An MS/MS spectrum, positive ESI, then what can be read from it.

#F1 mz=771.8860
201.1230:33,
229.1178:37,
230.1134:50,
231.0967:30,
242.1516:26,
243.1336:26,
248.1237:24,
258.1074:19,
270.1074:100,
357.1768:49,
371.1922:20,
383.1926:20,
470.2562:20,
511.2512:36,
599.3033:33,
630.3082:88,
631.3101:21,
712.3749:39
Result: No confident formula. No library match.
